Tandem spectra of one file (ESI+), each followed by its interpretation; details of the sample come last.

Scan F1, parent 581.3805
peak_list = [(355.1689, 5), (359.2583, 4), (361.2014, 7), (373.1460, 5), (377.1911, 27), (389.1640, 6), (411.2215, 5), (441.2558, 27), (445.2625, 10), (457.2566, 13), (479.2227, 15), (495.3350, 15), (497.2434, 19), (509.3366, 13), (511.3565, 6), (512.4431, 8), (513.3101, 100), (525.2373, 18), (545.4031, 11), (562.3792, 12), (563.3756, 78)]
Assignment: Best ion formula, uncertain: C36H53O6+. This scan alone may not settle the call. Some main peaks are unassigned, so the spectrum may be mixed. Observed at 8.8 min.

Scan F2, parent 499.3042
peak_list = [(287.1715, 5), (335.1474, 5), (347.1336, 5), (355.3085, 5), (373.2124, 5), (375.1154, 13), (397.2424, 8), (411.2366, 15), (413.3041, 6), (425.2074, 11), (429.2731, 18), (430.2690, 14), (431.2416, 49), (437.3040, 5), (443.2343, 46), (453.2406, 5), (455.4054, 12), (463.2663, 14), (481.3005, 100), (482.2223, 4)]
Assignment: Best ion formula, uncertain: C30H43O6+. This scan alone may not settle the call. Observed at 8.8 min.

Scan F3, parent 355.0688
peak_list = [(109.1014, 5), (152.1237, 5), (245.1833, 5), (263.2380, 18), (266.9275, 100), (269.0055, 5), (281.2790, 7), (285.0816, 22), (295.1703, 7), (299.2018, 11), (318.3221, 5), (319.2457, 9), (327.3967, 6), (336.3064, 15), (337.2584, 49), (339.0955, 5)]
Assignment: Likely siloxane background ion. This scan alone may not settle the call. Observed at 8.8 min.

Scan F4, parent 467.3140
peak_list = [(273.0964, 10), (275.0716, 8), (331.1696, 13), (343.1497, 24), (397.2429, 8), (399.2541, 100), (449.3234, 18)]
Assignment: The ion is C30H43O4+. This scan alone may not settle the call. Observed at 8.8 min.

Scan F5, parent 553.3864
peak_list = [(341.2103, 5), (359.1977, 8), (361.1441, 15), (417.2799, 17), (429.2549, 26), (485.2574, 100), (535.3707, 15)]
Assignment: The ion is C35H53O5+. This scan alone may not settle the call. Some main peaks are unassigned, so the spectrum may be mixed. Observed at 8.9 min.

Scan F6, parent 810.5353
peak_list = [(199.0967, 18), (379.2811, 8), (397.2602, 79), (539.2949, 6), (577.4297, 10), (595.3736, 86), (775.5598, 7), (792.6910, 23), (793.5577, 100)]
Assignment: The ion is C44H76NO12+. This scan alone may not settle the call. Observed at 8.9 min.

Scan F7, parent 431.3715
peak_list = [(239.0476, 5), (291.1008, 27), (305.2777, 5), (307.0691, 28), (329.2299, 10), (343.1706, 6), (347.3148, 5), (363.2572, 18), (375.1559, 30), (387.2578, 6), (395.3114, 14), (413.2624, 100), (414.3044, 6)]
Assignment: Best ion formula, uncertain: C25H51O5+. This ion alone may not settle the call. Some main peaks are unassigned, so the spectrum may be mixed. Observed at 9.0 min.

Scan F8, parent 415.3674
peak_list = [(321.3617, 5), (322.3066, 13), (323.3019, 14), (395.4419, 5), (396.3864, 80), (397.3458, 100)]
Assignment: Best ion formula, uncertain: C25H49O4+. What was isolated is the M+2 isotope of that ion. Observed at 9.0 min.

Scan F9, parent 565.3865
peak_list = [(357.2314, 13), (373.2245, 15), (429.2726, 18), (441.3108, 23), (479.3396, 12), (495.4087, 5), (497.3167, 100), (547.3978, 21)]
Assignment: Best ion formula, uncertain: C36H53O5+. This scan alone may not settle the call. Some main peaks are unassigned, so the spectrum may be mixed. Observed at 9.0 min.

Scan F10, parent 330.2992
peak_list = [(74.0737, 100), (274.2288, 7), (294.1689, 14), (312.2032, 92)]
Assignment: Best ion formula, uncertain: C19H40NO3+. Observed at 9.0 min.

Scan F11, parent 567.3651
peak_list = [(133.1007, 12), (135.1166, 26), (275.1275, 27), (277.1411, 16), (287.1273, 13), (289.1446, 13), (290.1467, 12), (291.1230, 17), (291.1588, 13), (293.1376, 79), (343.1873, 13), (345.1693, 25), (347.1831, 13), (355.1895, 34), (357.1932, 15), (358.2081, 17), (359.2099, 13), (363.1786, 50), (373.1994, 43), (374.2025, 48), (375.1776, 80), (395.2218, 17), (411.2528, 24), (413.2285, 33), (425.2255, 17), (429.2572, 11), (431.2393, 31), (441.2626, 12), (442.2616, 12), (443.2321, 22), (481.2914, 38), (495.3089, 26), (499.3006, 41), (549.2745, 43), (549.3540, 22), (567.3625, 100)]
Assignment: Neutral losses: H2O to 549.3540. Fragments with one fitting formula: 135.1166 C10H15+, 133.1007 C10H13+. Observed at 9.1 min.

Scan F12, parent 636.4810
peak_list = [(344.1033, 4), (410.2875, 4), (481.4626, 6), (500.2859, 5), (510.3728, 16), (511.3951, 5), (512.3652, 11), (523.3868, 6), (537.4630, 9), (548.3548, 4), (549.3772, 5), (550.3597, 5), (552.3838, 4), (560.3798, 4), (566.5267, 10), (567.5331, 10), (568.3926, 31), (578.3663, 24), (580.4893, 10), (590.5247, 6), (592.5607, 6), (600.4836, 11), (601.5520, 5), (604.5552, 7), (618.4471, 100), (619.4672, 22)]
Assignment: Best ion formula, uncertain: C37H66NO7+. This scan alone may not settle the call. Observed at 9.2 min.

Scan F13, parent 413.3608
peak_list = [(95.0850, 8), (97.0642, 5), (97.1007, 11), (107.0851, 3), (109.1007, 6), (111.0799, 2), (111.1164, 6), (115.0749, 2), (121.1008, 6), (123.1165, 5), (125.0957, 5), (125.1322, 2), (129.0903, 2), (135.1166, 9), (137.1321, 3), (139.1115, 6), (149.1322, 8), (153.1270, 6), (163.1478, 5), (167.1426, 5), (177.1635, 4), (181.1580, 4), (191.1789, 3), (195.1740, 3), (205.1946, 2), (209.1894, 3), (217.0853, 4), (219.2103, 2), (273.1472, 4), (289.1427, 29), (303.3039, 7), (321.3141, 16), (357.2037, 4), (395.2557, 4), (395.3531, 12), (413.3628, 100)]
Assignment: The ion is C25H49O4+. Observed at 9.2 min.
Peak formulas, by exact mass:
- 95.0850 = C7H11+
- 97.0642 = C6H9O+
- 97.1007 = C7H13+
- 107.0851 = C8H11+
- 109.1007 = C8H13+
- 111.0799 = C7H11O+
- 111.1164 = C8H15+
- 115.0749 = C6H11O2+
- 121.1008 = C9H13+
- 123.1165 = C9H15+
- 125.0957 = C8H13O+
- 125.1322 = C9H17+
- 129.0903 = C7H13O2+
- 135.1166 = C10H15+
- 137.1321 = C10H17+
- 139.1115 = C9H15O+
- 149.1322 = C11H17+
- 153.1270 = C10H17O+
- 163.1478 = C12H19+
- 167.1426 = C11H19O+
- 177.1635 = C13H21+
- 181.1580 = C12H21O+
- 191.1789 = C14H23+
- 195.1740 = C13H23O+
- 205.1946 = C15H25+
- 209.1894 = C14H25O+
- 219.2103 = C16H27+
- 303.3039 = C22H39+
- 321.3141 = C22H41O+ (C3H8O3 lost)
- 413.3628 = C25H49O4+ (precursor)

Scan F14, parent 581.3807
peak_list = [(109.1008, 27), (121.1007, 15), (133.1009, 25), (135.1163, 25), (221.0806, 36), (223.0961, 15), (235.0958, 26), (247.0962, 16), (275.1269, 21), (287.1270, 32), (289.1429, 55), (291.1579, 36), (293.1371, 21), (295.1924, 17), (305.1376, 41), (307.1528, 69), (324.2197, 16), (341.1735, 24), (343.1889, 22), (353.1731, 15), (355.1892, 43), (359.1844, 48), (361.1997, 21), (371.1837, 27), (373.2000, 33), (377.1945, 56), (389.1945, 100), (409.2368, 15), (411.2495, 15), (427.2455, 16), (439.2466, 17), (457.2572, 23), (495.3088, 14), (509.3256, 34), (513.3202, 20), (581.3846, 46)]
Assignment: Best ion formula, uncertain: C36H53O6+. Observed at 9.3 min.
Peak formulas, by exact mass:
- 109.1008 = C8H13+
- 121.1007 = C9H13+
- 133.1009 = C10H13+
- 135.1163 = C10H15+
- 221.0806 = C12H13O4+
- 223.0961 = C12H15O4+
- 235.0958 = C13H15O4+
- 247.0962 = C14H15O4+
- 275.1269 = C16H19O4+
- 287.1270 = C17H19O4+
- 289.1429 = C17H21O4+
- 291.1579 = C17H23O4+
- 293.1371 = C16H21O5+
- 305.1376 = C17H21O5+
- 307.1528 = C17H23O5+
- 341.1735 = C21H25O4+
- 343.1889 = C21H27O4+
- 353.1731 = C22H25O4+
- 355.1892 = C22H27O4+
- 359.1844 = C21H27O5+
- 361.1997 = C21H29O5+
- 371.1837 = C22H27O5+
- 373.2000 = C22H29O5+
- 377.1945 = C21H29O6+
- 389.1945 = C22H29O6+
- 409.2368 = C26H33O4+
- 427.2455 = C26H35O5+
- 439.2466 = C27H35O5+
- 457.2572 = C27H37O6+
- 495.3088 = C31H43O5+ (C5H10O lost)
- 509.3256 = C32H45O5+ (C4H8O lost)
- 513.3202 = C31H45O6+ (C5H8 lost)
- 581.3846 = C36H53O6+ (precursor)

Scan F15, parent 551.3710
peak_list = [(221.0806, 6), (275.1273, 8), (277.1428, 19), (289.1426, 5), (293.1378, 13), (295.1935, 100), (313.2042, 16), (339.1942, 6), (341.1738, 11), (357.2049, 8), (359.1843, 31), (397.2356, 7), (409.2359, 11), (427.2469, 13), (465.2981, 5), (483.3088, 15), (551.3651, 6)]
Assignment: Best ion formula, uncertain: C35H51O5+. Some main peaks are unassigned, so the spectrum may be mixed. Observed at 9.3 min.

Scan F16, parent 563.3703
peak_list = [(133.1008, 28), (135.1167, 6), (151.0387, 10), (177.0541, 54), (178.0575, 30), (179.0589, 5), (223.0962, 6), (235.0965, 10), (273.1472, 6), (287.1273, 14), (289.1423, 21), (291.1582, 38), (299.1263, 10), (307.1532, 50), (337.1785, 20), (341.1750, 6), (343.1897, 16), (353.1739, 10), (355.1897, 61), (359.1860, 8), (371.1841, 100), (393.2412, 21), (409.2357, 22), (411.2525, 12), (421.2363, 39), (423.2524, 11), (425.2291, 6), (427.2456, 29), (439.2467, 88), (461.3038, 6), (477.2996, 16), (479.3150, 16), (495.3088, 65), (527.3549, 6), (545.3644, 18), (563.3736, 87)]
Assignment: Best ion formula, uncertain: C36H51O5+. Observed at 9.3 min.
Peak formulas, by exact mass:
- 133.1008 = C10H13+
- 135.1167 = C10H15+
- 151.0387 = C8H7O3+
- 177.0541 = C10H9O3+
- 223.0962 = C12H15O4+
- 235.0965 = C13H15O4+
- 273.1472 = C17H21O3+
- 287.1273 = C17H19O4+
- 289.1423 = C17H21O4+
- 291.1582 = C17H23O4+
- 299.1263 = C18H19O4+
- 307.1532 = C17H23O5+
- 337.1785 = C22H25O3+
- 341.1750 = C21H25O4+
- 343.1897 = C21H27O4+
- 353.1739 = C22H25O4+
- 355.1897 = C22H27O4+
- 371.1841 = C22H27O5+
- 393.2412 = C26H33O3+
- 409.2357 = C26H33O4+
- 411.2525 = C26H35O4+
- 421.2363 = C27H33O4+
- 423.2524 = C27H35O4+
- 425.2291 = C26H33O5+
- 427.2456 = C26H35O5+
- 439.2467 = C27H35O5+
- 461.3038 = C31H41O3+
- 477.2996 = C31H41O4+ (C5H10O lost)
- 479.3150 = C31H43O4+ (C5H8O lost)
- 495.3088 = C31H43O5+ (C5H8 lost)
- 563.3736 = C36H51O5+ (precursor)

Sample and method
Source given for the study: soil microbial community
Mass spectrometer: LTQ Orbitrap Velos Pro
Study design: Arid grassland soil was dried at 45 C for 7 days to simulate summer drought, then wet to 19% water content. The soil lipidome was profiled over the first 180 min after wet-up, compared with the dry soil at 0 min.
Sample metadata: method: LC-MS/MS positive mode, reversed-phase lipidomics; material: arid grassland soil; treatment: rewetting with water to 19% gravimetric water; time: 20 min after wet-up
Project: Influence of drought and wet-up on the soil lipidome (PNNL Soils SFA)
Tags: soil lipidomics, drought, wet-up
